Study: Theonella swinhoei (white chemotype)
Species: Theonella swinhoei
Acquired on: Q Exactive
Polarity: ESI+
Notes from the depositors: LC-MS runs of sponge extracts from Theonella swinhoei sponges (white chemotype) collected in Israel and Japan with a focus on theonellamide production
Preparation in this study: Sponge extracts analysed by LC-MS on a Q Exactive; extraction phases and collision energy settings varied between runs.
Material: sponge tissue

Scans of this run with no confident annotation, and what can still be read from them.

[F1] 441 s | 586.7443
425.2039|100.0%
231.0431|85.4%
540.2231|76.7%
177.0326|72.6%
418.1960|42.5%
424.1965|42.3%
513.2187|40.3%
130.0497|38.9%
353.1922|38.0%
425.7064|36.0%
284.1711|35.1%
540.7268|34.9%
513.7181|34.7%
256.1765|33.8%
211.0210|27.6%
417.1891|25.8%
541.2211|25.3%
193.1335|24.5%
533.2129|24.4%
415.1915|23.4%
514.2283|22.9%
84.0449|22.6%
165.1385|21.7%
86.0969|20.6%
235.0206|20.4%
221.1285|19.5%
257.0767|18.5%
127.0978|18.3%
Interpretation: By mass alone: 165.1385 C10H17N2+, 130.0497 C5H8NO3+, 127.0978 C5H11N4+, 86.0969 C5H12N+, 84.0449 C4H6NO+. Formula: undetermined. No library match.

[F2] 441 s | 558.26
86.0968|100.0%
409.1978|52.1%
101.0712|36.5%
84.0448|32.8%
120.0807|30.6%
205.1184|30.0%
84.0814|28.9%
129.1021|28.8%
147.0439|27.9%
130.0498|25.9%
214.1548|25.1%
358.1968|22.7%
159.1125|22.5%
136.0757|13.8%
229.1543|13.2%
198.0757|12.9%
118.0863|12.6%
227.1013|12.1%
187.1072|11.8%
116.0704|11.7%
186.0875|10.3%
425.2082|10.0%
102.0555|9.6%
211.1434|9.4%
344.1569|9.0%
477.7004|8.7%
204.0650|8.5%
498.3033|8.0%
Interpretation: By mass alone: 136.0757 C8H10NO+, 130.0498 C5H8NO3+, 120.0807 C8H10N+, 118.0863 C5H12NO2+, 102.0555 C4H8NO2+, 101.0712 C4H9N2O+, 86.0968 C5H12N+, 84.0814 C5H10N+, 84.0448 C4H6NO+. Formula: undetermined. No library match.

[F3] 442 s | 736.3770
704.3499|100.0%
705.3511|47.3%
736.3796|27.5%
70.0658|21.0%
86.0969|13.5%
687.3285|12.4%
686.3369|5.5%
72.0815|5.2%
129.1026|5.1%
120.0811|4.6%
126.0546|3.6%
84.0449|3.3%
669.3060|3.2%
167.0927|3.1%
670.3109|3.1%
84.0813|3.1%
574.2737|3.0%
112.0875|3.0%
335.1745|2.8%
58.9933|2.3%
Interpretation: By mass alone: 129.1026 C6H13N2O+, 86.0969 C5H12N+, 72.0815 C4H10N+, 70.0658 C4H8N+. Formula: undetermined. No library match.

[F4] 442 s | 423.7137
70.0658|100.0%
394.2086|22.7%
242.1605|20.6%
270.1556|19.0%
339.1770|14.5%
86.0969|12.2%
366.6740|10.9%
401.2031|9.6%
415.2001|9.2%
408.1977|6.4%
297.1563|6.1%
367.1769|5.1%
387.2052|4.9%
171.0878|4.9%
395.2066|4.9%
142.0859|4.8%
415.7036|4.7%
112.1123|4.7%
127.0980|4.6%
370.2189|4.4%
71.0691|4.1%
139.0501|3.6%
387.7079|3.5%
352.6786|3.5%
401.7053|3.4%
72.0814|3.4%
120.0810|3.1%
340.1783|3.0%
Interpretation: By mass alone: 86.0969 C5H12N+, 70.0658 C4H8N+. Formula: undetermined. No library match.

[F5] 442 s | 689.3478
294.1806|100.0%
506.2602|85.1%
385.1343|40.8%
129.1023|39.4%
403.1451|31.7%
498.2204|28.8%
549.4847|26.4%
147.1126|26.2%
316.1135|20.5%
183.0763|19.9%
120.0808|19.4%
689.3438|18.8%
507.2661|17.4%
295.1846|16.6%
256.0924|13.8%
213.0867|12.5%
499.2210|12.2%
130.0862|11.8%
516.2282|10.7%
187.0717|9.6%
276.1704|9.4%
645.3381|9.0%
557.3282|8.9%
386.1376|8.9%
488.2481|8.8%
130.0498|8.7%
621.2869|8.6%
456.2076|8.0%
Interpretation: By mass alone: 130.0862 C6H12NO2+, 130.0498 C5H8NO3+, 129.1023 C6H13N2O+, 120.0808 C8H10N+. Formula: undetermined. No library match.

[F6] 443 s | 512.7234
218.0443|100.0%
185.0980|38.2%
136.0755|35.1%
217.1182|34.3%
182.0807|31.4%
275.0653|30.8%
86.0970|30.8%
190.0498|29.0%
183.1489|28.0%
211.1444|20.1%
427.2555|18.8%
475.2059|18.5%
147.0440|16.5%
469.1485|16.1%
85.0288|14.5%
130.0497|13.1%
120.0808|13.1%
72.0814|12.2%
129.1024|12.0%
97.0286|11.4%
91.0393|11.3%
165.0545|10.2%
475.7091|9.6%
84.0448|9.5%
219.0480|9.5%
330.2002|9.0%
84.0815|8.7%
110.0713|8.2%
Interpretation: By mass alone: 130.0497 C5H8NO3+, 129.1024 C6H13N2O+, 120.0808 C8H10N+, 110.0713 C5H8N3+, 97.0286 C5H5O2+, 91.0393 C3H7O3+, 86.0970 C5H12N+, 85.0288 C4H5O2+, 84.0815 C5H10N+, 84.0448 C4H6NO+, 72.0814 C4H10N+. Formula: undetermined. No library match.

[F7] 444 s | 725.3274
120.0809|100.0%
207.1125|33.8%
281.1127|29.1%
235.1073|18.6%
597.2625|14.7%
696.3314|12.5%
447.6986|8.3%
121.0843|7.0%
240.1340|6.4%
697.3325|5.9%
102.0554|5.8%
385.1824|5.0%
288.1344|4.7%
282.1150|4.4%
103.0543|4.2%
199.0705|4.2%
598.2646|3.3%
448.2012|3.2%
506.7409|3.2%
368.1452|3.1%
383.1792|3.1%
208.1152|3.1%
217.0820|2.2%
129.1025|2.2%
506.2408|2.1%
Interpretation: By mass alone: 120.0809 C8H10N+, 102.0554 C4H8NO2+. Formula: undetermined. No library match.

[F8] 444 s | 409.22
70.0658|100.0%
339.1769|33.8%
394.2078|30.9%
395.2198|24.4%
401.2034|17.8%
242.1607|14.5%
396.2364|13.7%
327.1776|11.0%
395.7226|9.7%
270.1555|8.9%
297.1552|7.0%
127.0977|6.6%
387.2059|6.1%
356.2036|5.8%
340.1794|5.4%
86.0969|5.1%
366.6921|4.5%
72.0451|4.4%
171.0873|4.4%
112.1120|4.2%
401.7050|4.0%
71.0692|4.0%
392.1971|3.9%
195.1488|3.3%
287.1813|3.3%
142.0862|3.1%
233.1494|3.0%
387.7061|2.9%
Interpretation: By mass alone: 127.0977 C5H11N4+, 86.0969 C5H12N+, 70.0658 C4H8N+. Formula: undetermined. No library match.

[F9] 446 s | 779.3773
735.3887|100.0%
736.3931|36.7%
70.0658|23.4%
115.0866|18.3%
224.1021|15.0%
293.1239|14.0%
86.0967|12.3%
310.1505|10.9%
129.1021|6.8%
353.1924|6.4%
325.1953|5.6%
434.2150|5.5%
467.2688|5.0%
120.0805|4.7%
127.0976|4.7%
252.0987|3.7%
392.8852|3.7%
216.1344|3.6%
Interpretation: By mass alone: 115.0866 C5H11N2O+, 86.0967 C5H12N+, 70.0658 C4H8N+. Formula: undetermined. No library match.

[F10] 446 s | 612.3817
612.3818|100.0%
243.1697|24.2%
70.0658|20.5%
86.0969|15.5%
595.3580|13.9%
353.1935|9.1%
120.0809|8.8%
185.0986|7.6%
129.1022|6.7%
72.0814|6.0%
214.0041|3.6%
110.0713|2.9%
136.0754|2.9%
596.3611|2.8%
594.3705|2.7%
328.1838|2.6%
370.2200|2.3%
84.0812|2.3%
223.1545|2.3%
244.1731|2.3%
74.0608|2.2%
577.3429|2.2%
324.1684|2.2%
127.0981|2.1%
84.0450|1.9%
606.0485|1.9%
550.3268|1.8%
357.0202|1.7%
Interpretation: By mass alone: 129.1022 C6H13N2O+, 127.0981 C5H11N4+, 120.0809 C8H10N+, 110.0713 C5H8N3+, 86.0969 C5H12N+, 84.0812 C5H10N+, 84.0450 C4H6NO+, 74.0608 C3H8NO+, 72.0814 C4H10N+, 70.0658 C4H8N+. Formula: undetermined. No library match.

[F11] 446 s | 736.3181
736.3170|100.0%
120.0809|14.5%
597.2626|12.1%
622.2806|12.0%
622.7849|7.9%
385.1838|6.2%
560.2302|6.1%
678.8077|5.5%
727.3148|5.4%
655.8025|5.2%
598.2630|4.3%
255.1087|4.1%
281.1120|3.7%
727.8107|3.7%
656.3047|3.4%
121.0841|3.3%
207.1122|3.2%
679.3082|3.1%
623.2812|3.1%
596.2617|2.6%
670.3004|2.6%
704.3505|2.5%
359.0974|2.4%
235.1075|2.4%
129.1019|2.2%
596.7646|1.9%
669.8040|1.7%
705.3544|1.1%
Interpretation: By mass alone: 120.0809 C8H10N+. Formula: undetermined. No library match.

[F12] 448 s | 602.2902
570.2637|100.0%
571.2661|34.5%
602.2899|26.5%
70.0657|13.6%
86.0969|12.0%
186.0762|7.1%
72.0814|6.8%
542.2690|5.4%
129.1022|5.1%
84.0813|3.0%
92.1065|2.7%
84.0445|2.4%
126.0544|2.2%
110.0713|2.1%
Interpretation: By mass alone: 129.1022 C6H13N2O+, 86.0969 C5H12N+, 72.0814 C4H10N+, 70.0657 C4H8N+. Formula: undetermined. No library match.

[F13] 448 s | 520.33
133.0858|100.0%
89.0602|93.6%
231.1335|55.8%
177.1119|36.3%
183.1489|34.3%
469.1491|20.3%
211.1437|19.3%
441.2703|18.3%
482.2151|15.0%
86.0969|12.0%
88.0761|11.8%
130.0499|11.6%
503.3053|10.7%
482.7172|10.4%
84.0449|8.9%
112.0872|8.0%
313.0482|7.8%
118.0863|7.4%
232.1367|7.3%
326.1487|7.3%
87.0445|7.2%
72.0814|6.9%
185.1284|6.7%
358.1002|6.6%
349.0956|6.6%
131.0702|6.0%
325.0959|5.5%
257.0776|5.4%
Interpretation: By mass alone: 133.0858 C6H13O3+, 131.0702 C6H11O3+, 130.0499 C5H8NO3+, 118.0863 C5H12NO2+, 112.0872 C5H10N3+, 89.0602 C4H9O2+, 88.0761 C4H10NO+, 87.0445 C4H7O2+, 86.0969 C5H12N+, 84.0449 C4H6NO+, 72.0814 C4H10N+. Formula: undetermined. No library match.

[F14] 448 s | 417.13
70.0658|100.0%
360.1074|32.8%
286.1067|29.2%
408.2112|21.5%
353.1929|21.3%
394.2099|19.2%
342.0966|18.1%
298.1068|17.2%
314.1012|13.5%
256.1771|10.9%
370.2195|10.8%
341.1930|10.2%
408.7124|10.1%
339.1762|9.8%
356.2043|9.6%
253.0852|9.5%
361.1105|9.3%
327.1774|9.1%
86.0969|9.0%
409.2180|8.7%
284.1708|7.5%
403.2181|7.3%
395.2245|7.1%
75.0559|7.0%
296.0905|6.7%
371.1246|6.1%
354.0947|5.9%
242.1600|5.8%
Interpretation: By mass alone: 86.0969 C5H12N+, 75.0559 C2H7N2O+, 70.0658 C4H8N+. Formula: undetermined. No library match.

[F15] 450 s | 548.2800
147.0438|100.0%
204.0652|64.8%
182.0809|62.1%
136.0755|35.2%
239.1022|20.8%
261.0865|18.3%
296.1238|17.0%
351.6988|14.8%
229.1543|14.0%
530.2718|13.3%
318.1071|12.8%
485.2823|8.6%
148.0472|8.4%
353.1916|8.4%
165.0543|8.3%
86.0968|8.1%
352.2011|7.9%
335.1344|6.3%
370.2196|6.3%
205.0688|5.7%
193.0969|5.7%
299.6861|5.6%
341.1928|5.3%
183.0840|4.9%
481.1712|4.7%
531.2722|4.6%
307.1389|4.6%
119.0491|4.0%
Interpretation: By mass alone: 86.0968 C5H12N+. Formula: undetermined. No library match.
